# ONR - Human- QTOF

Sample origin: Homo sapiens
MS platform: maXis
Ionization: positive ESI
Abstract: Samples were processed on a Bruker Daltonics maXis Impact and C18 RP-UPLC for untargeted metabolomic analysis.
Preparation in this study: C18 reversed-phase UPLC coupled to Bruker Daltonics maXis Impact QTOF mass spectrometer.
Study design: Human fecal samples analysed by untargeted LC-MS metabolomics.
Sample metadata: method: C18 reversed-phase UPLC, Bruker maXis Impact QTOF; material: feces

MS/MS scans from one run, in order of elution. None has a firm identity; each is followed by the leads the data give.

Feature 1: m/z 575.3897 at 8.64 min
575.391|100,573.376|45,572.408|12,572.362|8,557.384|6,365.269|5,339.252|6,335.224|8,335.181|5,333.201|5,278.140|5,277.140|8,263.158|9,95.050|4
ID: By mass alone: 95.050 C6H7O+.

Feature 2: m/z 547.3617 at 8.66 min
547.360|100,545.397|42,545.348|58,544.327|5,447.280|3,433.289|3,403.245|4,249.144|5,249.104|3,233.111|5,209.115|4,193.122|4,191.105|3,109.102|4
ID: Ion formula probably C32H51O7+.

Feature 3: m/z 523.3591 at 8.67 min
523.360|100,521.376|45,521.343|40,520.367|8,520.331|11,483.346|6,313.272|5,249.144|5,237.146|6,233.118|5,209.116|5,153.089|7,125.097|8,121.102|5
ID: Unknown.

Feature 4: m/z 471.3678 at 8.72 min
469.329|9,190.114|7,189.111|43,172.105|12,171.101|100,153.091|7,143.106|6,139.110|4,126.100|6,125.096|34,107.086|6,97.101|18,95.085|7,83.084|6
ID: Likely formula C27H50O6 ([M+H]+, ion C27H51O6+). Likely class: Fatty Acyls.
Peaks:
  189.111 C9H17O4+
  171.101 C9H15O3+
  153.091 C9H13O2+
  143.106 C8H15O2+
  125.096 C8H13O+
  107.086 C8H11+
  97.101 C7H13+
  95.085 C7H11+
  83.084 C6H11+
Ranked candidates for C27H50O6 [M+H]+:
  12-(8-carboxyoctanoyloxy)octadecanoic acid, CCCCCCC(CCCCCCCCCCC(=O)O)OC(=O)CCCCCCCC(=O)O (42%)
  other (58%)

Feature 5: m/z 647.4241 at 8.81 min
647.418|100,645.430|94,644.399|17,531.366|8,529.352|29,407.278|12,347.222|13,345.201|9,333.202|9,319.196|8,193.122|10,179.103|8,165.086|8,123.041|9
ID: Unassigned.

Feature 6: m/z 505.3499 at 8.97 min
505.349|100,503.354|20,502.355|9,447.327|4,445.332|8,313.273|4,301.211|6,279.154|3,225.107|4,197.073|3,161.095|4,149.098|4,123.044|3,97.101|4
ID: Ion formula probably C30H49O6+. A better scan would help confirm this.

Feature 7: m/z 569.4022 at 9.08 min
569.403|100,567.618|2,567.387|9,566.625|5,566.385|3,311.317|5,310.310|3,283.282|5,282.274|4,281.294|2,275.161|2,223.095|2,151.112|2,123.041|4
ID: By mass alone: 151.112 C10H15O+.

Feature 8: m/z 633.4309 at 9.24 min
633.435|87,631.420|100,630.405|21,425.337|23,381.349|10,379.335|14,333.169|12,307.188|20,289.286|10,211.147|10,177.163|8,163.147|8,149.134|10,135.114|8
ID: By mass alone: 163.147 C12H19+.

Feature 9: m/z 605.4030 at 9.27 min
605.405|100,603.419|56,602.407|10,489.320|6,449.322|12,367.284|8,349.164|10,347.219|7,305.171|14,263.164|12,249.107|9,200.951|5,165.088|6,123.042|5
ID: Unassigned.

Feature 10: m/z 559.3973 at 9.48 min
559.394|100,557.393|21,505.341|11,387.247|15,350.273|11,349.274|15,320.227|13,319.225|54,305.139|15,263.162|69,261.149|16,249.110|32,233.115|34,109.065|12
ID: By mass alone: 109.065 C7H9O+.

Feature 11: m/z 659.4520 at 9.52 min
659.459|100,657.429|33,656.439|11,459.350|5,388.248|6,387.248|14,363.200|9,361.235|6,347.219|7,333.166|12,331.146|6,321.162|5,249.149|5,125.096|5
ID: By mass alone: 125.096 C8H13O+.

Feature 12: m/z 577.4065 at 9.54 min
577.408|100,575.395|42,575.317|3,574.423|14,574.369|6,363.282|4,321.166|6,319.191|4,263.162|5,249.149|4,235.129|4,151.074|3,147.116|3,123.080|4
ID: By mass alone: 147.116 C11H15+, 123.080 C8H11O+.

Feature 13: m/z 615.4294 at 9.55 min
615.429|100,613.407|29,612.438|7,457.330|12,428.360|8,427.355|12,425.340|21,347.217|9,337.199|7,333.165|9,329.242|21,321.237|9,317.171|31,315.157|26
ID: No annotation.

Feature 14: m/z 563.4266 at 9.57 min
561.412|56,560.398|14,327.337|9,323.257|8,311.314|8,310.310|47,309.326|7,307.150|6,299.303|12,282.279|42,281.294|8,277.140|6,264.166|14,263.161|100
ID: No confident match or formula.

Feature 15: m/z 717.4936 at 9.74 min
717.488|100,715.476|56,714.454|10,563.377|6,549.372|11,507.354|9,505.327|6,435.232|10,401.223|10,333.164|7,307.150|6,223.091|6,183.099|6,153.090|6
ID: Not annotated.

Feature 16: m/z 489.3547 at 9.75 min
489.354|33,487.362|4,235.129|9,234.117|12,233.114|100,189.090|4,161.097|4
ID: Likely formula C28H50O5 ([M+Na]+, ion C28H50NaO5+).
Peaks:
  489.354 precursor
  235.129 C12H20NaO3+
  233.114 C12H18NaO3+

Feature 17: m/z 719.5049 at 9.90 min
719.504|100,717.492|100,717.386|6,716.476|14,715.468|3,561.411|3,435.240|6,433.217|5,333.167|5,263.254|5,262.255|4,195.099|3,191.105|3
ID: Ion formula probably C40H72NaO9+. This ion alone may not settle the call.

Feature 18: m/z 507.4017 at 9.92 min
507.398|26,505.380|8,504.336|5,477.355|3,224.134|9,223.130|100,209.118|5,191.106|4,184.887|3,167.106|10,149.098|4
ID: Likely formula C29H56O5 ([M+Na]+, ion C29H56NaO5+).
Peaks:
  507.398 precursor
  223.130 C11H20NaO3+
  167.106 C10H15O2+

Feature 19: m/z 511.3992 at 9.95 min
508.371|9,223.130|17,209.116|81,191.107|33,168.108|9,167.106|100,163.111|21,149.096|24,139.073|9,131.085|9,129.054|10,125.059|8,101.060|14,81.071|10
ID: By mass alone: 167.106 C10H15O2+, 163.111 C11H15O+, 131.085 C10H11+, 129.054 C6H9O3+, 125.059 C7H9O2+, 101.060 C5H9O2+.

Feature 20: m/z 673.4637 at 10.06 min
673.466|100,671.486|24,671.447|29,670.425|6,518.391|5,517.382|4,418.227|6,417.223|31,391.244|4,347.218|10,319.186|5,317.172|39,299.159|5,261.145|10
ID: Ion formula probably C38H66NaO8+.
Peaks:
  673.466 precursor
  417.223 C22H34NaO6+
  391.244 C21H36NaO5+
  347.218 C19H32NaO4+
  319.186 C17H28NaO4+
  317.172 C17H26NaO4+
  261.145 C14H22NaO3+

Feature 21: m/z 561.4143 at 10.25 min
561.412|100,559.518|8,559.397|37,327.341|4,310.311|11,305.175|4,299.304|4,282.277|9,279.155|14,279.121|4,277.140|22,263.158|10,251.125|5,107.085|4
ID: By mass alone: 107.085 C8H11+.

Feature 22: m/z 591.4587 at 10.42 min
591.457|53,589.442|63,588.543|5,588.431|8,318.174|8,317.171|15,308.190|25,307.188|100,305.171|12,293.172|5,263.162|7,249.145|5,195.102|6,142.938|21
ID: Ion formula probably C34H64NaO6+.
Peaks:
  591.457 precursor
  307.188 C16H28NaO4+
  305.171 C16H26NaO4+
  293.172 C15H26NaO4+
  263.162 C16H23O3+
  249.145 C13H22NaO3+

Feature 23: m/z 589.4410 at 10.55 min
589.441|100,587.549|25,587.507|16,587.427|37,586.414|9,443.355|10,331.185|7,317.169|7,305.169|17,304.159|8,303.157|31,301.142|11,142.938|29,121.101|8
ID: By mass alone: 121.101 C9H13+.

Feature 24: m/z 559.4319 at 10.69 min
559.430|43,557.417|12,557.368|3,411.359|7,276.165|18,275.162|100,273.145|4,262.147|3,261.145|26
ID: Ion formula probably C33H60NaO5+.
Peaks:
  559.430 precursor
  411.359 C27H48NaO+ (C6H12O4 lost)
  275.162 C15H24NaO3+
  261.145 C14H22NaO3+

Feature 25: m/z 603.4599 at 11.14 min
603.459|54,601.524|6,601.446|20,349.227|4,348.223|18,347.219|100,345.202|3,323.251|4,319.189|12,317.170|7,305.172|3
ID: Ion formula probably C35H64NaO6+. A better scan would help confirm this.
Peaks:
  603.459 precursor
  347.219 C19H32NaO4+
  319.189 C19H27O4+
  317.170 C17H26NaO4+

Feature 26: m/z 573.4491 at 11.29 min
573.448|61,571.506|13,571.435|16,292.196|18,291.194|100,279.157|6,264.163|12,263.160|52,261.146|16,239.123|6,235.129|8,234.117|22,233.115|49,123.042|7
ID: Ion formula probably C34H62NaO5+. This ion alone may not settle the call.
Peaks:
  573.448 precursor
  291.194 C18H27O3+
  279.157 C16H23O4+
  261.146 C14H22NaO3+
  233.115 C12H18NaO3+
  123.042 C5H8NaO2+

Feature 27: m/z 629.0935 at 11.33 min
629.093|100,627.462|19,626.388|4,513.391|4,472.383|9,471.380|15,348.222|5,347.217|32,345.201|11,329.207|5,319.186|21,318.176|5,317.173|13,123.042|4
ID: Unknown.
